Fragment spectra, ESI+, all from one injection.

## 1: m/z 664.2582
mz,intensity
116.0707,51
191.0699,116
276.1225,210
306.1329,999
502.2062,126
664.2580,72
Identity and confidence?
Best ion formula, uncertain: C32H42NO14+. RT = 1.9 min.
Peak assignments: 116.0707 C5H10NO2+ | 191.0699 C11H11O3+ | 276.1225 C15H18NO4+ | 306.1329 C16H20NO5+ | 502.2062 C26H32NO9+ loss of C6H10O5 | 664.2580 C32H42NO14+ precursor

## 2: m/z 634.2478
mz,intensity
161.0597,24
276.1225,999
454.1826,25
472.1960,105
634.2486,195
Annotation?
Best ion formula, uncertain: C31H40NO13+. This scan alone may not settle the call. RT = 2.0 min.
Peak assignments: 276.1225 C15H18NO4+ | 472.1960 C25H30NO8+ loss of C6H10O5 | 634.2486 C31H40NO13+ precursor

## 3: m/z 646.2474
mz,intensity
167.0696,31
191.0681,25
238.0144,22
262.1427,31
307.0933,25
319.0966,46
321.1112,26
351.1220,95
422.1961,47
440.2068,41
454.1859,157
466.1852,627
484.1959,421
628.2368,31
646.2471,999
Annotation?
Best ion formula, uncertain: C30H41NNaO13+. RT = 2.0 min.
Peak assignments: 167.0696 C9H11O3+ | 307.0933 C17H16NaO4+ | 319.0966 C20H15O4+ | 466.1852 C24H29NNaO7+ loss of C6H12O6 | 484.1959 C24H31NNaO8+ loss of C6H10O5 | 628.2368 C30H39NNaO12+ loss of H2O | 646.2471 C30H41NNaO13+ precursor

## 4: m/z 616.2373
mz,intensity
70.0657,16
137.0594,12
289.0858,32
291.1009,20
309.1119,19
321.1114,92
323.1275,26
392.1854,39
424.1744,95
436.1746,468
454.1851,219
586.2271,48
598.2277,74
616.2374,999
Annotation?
Best ion formula, uncertain: C31H38NO12+. RT = 2.0 min.
Peak assignments: 289.0858 C19H13O3+ | 291.1009 C19H15O3+ | 309.1119 C19H17O4+ | 321.1114 C20H17O4+ | 323.1275 C20H19O4+ | 392.1854 C24H26NO4+ | 424.1744 C24H26NO6+ loss of C7H12O6 | 436.1746 C25H26NO6+ loss of C6H12O6 | 454.1851 C25H28NO7+ loss of C6H10O5 | 586.2271 C30H36NO11+ loss of CH2O | 598.2277 C31H36NO11+ loss of H2O | 616.2374 C31H38NO12+ precursor

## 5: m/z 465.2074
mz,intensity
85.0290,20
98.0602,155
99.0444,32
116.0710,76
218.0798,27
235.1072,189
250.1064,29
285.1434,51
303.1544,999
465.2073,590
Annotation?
Tentatively COC1=C(NC(CCC(N)=O)COC2OC(CO)C(O)C(O)C2O)CC(O)(CO)CC1=O or a related isomer (C19H32N2O11, [M+H]+). RT = 1.9 min.
Peak assignments: 98.0602 C5H8NO+ | 116.0710 C5H10NO2+ | 235.1072 C12H15N2O3+ | 285.1434 C13H21N2O5+ loss of C6H12O6 | 303.1544 C13H23N2O6+ loss of C6H10O5 | 465.2073 C19H33N2O11+ precursor
Structure candidates for C19H32N2O11 [M+H]+, most likely first: 38% COC1=C(NC(CCC(N)=O)COC2OC(CO)C(O)C(O)C2O)CC(O)(CO)CC1=O | 18% COC1=C(NC(CCC(N)=O)COC2C(CO)OC(O)C(O)C2O)CC(O)(CO)CC1=O | 3% COC1=C(NC(CO)CCC(N)=O)CC(CO)(OC2C(CO)OC(O)C(O)C2O)CC1=O | 41% not listed

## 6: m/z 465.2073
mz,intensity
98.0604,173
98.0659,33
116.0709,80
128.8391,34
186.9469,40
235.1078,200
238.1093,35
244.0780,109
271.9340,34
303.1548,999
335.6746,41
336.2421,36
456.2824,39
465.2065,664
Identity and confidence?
Tentatively COC1=C(NC(CCC(N)=O)COC2OC(CO)C(O)C(O)C2O)CC(O)(CO)CC1=O or a related isomer (C19H32N2O11, [M+H]+). RT = 1.9 min.
Peak assignments: 98.0604 C5H8NO+ | 116.0709 C5H10NO2+ | 235.1078 C12H15N2O3+ | 303.1548 C13H23N2O6+ loss of C6H10O5 | 465.2065 C19H33N2O11+ precursor
Structure candidates for C19H32N2O11 [M+H]+, most likely first: 38% COC1=C(NC(CCC(N)=O)COC2OC(CO)C(O)C(O)C2O)CC(O)(CO)CC1=O | 18% COC1=C(NC(CCC(N)=O)COC2C(CO)OC(O)C(O)C2O)CC(O)(CO)CC1=O | 3% COC1=C(NC(CO)CCC(N)=O)CC(CO)(OC2C(CO)OC(O)C(O)C2O)CC1=O | 41% not listed

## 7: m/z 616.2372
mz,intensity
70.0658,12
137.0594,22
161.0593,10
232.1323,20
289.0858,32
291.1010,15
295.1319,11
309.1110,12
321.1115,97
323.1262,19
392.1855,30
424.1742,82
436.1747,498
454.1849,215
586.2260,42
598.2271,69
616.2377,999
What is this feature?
Best ion formula, uncertain: C31H38NO12+. RT = 1.9 min.
Peak assignments: 137.0594 C8H9O2+ | 289.0858 C19H13O3+ | 321.1115 C20H17O4+ | 392.1855 C24H26NO4+ | 424.1742 C24H26NO6+ loss of C7H12O6 | 436.1747 C25H26NO6+ loss of C6H12O6 | 454.1849 C25H28NO7+ loss of C6H10O5 | 586.2260 C30H36NO11+ loss of CH2O | 598.2271 C31H36NO11+ loss of H2O | 616.2377 C31H38NO12+ precursor

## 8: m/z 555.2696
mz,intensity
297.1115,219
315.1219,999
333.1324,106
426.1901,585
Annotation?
Candidate ion formulas, none certain: C30H39N2O8+ (89% of fragment height). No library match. RT = 1.9 min

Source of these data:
Organism: Celtis occidentalis
Mass spectrometer: Orbitrap Fusion
This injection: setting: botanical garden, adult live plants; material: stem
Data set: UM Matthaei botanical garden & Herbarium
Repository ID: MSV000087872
